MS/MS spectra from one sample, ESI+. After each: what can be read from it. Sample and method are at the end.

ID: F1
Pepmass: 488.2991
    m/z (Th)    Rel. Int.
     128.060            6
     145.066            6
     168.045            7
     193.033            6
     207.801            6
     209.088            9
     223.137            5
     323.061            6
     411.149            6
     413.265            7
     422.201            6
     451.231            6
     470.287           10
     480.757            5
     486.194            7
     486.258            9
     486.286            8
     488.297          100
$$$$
Best ion formula, uncertain: C26H43NNaO6+. A better scan would help confirm this. Retention time: 3.0 min.

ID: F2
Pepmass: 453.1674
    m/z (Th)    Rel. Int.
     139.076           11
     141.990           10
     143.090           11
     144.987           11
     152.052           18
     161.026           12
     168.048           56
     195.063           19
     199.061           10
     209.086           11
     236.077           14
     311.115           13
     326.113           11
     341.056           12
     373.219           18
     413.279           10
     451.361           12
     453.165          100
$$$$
Best ion formula, uncertain: C24H30KO6+. This ion alone may not settle the call. Much of the strong signal is not assigned to this ion. Retention time: 3.8 min.

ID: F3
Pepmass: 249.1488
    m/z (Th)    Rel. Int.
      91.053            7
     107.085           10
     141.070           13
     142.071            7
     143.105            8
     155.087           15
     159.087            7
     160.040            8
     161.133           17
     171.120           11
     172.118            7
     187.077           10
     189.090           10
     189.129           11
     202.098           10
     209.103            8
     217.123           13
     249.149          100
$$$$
Ion formula C15H21O3+; adduct and structure open. Retention time: 3.9 min.

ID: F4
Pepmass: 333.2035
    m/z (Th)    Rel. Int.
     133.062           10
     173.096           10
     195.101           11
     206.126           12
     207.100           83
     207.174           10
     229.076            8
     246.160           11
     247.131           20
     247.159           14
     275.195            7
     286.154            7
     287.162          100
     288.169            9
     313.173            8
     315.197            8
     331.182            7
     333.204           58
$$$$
C18H30NaO4+; most likely C18H30O4 as [M+Na]+. No structure assigned. A better scan would help confirm this. (p = 0.74). Retention time: 4.9 min.
Peak formulas, by exact mass: 133.062: C7H10NaO+; 207.174: C14H23O+; 275.195: C16H28NaO2+; 287.162: C16H24NaO3+; 333.204: C18H30NaO4+ (precursor)

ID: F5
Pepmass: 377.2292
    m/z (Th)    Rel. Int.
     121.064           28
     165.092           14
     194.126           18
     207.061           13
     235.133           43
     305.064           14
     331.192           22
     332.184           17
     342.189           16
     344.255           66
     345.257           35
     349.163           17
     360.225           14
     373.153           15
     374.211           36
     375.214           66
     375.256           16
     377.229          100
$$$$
Best ion formula, uncertain: C22H33O5+. A better scan would help confirm this. Retention time: 5.0 min.

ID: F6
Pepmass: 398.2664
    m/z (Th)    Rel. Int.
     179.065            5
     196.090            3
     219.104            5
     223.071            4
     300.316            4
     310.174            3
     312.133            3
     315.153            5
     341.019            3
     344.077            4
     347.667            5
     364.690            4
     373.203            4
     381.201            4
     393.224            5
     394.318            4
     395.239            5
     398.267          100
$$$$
Best ion formula, uncertain: C23H37NNaO3+. This ion alone may not settle the call. Retention time: 5.1 min.

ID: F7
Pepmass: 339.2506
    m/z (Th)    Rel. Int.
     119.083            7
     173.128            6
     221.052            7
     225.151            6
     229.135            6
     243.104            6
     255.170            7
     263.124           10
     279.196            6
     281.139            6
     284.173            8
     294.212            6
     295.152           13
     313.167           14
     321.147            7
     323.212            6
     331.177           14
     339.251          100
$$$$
Best ion formula, uncertain: C20H35O4+. A better scan would help confirm this. Retention time: 5.6 min.

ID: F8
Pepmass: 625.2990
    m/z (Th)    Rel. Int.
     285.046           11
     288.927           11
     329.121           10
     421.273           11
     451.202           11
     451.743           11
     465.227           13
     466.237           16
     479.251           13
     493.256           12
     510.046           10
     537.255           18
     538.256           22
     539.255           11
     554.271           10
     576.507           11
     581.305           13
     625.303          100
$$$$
C36H41N4O6+; most likely C36H40N4O6 as [M+H]+. No structure assigned. Class: Tetrapyrroles and derivatives. A better scan would help confirm this. (p = 0.77). Retention time: 6.0 min.
Peak formulas, by exact mass: 537.255: C32H33N4O4+; 538.256: C34H36NO5+; 539.255: C33H35N2O5+; 554.271: C33H36N3O5+; 625.303: C36H41N4O6+ (precursor)

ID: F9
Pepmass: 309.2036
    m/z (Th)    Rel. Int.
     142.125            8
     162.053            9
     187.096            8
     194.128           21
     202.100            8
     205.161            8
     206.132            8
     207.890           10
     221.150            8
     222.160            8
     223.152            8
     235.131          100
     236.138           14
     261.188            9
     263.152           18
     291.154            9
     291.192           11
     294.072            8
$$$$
C16H30NaO4+; most likely C16H30O4 as [M+Na]+. No structure assigned. A better scan would help confirm this. (p = 0.80). Retention time: 6.1 min.
Peak formulas, by exact mass: 221.150: C12H22NaO2+; 235.131: C12H20NaO3+; 291.192: C16H28NaO3+

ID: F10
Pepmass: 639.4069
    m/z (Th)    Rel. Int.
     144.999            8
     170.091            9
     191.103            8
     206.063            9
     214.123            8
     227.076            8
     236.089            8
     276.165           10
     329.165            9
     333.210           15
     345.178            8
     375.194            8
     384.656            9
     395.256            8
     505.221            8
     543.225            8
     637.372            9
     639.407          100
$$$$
Best ion formula, uncertain: C33H60NaO10+. This ion alone may not settle the call. Retention time: 6.1 min.

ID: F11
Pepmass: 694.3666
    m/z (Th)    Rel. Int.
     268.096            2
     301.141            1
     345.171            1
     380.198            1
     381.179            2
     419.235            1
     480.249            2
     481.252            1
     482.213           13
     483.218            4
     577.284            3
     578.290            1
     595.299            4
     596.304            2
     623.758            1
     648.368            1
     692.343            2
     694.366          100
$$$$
Likely palmyramide A, CCCC1OC(=O)C(C(C)C)N=C(O)C(C(C)C)N(C)C(=O)C2CCCN2C(=O)C(Cc2ccccc2)OC(=O)C(C)OC(=O)C1(C)C (C36H53N3O9, [M+Na]+). (p = 0.71). Retention time: 6.2 min.
Ranked candidates for C36H53N3O9 [M+Na]+: palmyramide A, CCCC1OC(=O)C(C(C)C)N=C(O)C(C(C)C)N(C)C(=O)C2CCCN2C(=O)C(Cc2ccccc2)OC(=O)C(C)OC(=O)C1(C)C 0.71; something else 0.29
Peak formulas, by exact mass: 345.171: C20H25O5+; 648.368: C35H51N3NaO7+; 694.366: C36H53N3NaO9+ (precursor)

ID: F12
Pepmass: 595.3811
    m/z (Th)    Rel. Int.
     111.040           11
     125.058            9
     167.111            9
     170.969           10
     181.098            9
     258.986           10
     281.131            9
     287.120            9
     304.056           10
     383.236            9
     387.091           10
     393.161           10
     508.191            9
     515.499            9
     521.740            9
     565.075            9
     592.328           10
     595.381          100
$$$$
Best ion formula, uncertain: C31H56NaO9+. This ion alone may not settle the call. Retention time: 6.2 min.

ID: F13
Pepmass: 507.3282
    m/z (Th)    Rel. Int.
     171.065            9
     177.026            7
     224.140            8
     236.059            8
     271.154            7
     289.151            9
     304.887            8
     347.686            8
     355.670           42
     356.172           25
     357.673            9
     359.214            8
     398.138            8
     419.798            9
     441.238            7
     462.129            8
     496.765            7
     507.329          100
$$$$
Best ion formula, uncertain: C29H47O7+. A better scan would help confirm this. Retention time: 6.3 min.

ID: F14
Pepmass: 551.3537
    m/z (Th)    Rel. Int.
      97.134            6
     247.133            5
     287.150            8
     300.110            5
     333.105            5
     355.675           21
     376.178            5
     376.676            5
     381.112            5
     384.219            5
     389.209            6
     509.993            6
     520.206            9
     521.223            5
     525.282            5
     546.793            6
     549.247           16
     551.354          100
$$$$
Best ion formula, uncertain: C29H52NaO8+. This ion alone may not settle the call. Retention time: 6.3 min.

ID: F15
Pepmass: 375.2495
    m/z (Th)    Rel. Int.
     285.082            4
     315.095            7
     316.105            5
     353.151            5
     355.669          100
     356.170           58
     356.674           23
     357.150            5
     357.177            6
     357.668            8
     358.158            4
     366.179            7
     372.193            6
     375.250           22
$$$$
Best ion formula, uncertain: C21H36NaO4+. This ion alone may not settle the call. Much of the strong signal is not assigned to this ion. Retention time: 6.4 min.

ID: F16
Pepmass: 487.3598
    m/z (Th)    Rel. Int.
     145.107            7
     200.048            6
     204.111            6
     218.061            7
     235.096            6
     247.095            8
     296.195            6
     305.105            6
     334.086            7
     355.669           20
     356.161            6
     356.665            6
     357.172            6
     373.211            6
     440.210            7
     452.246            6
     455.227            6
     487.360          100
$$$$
Best ion formula, uncertain: C25H52NaO7+. This ion alone may not settle the call. Retention time: 6.5 min.

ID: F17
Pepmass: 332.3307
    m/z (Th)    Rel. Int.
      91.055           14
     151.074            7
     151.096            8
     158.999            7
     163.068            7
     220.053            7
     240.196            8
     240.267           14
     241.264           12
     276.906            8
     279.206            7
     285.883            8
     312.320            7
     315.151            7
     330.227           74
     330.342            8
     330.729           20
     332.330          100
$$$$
Best ion formula, uncertain: C23H42N+. Retention time: 6.5 min.

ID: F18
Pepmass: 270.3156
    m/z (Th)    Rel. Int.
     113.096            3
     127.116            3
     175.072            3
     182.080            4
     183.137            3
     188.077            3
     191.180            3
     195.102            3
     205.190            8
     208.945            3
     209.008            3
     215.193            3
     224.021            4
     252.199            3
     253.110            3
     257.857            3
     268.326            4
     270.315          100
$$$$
Best ion formula, uncertain: C18H40N+. Retention time: 6.6 min.

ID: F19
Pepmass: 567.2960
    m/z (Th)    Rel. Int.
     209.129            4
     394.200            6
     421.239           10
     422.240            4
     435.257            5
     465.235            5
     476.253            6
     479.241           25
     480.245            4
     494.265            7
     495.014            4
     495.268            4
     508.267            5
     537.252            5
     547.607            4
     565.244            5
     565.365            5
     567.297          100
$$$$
C34H39N4O4+; most likely C34H38N4O4 as [M+H]+. No structure assigned. Class: Tetrapyrroles and derivatives. A better scan would help confirm this. (p = 0.74). Retention time: 6.7 min.
Peak formulas, by exact mass: 209.129: C11H17N2O2+; 394.200: C24H28NO4+; 421.239: C28H29N4+; 435.257: C29H31N4+; 479.241: C30H31N4O2+; 494.265: C33H36NO3+; 495.268: C32H35N2O3+; 537.252: C32H33N4O4+; 567.297: C34H39N4O4+ (precursor)

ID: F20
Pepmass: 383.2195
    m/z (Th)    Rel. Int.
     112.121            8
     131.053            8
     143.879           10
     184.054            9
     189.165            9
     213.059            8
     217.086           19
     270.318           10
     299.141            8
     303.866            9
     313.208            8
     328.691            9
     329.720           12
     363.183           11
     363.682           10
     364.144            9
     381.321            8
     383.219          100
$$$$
Ion formula C22H32NaO4+; adduct and structure open. A better scan would help confirm this. Retention time: 6.8 min.

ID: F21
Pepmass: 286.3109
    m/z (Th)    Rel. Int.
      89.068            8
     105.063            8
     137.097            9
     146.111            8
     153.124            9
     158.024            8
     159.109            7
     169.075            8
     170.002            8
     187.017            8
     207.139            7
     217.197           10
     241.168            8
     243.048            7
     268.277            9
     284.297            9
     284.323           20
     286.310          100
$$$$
Best ion formula, uncertain: C18H40NO+. A better scan would help confirm this. Retention time: 6.9 min.

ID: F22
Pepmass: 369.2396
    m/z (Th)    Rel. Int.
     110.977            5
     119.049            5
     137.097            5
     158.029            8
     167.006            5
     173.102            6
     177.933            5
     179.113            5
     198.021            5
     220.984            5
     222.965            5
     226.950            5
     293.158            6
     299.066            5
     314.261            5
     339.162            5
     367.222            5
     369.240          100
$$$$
Best ion formula, uncertain: C22H34NaO3+. This ion alone may not settle the call. Retention time: 7.1 min.

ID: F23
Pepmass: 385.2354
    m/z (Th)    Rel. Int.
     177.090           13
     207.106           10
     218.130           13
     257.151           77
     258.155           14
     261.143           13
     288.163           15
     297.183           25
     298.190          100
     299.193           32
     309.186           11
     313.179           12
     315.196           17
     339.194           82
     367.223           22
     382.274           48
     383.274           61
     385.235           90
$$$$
Best ion formula, uncertain: C22H34NaO4+. (p = 0.62). Retention time: 7.2 min.
Peak formulas, by exact mass: 261.143: C14H22NaO3+; 339.194: C20H28NaO3+; 367.223: C22H32NaO3+; 385.235: C22H34NaO4+ (precursor)

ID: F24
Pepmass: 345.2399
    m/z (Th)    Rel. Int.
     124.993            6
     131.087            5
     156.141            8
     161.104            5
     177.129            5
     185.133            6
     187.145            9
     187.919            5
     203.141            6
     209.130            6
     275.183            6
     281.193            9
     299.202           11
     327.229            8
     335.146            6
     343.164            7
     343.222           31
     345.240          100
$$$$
Best ion formula, uncertain: C22H33O3+. A better scan would help confirm this. Retention time: 7.2 min.

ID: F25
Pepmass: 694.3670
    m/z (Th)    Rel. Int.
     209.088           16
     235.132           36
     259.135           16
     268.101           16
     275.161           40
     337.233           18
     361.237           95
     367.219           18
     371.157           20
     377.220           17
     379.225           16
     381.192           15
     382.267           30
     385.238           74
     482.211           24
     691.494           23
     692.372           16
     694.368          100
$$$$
[M+Na]+ of C36H53N3O9; best candidate, uncertain: palmyramide A, CCCC1OC(=O)C(C(C)C)N=C(O)C(C(C)C)N(C)C(=O)C2CCCN2C(=O)C(Cc2ccccc2)OC(=O)C(C)OC(=O)C1(C)C. A better scan would help confirm this. (p = 0.60). Retention time: 7.3 min.
Ranked candidates for C36H53N3O9 [M+Na]+: palmyramide A, CCCC1OC(=O)C(C(C)C)N=C(O)C(C(C)C)N(C)C(=O)C2CCCN2C(=O)C(Cc2ccccc2)OC(=O)C(C)OC(=O)C1(C)C 0.60; something else 0.40
Peak formulas, by exact mass: 209.088: C8H14N2NaO3+; 268.101: C9H18NO8+; 694.368: C36H53N3NaO9+ (precursor)

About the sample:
Organism or sample type: Cyanobacteria
MS platform: maXis
Preparation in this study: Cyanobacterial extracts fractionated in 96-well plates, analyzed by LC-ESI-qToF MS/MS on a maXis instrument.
Method: LC-ESI-qToF MS/MS, maXis
Study: Cyanobacteria
MassIVE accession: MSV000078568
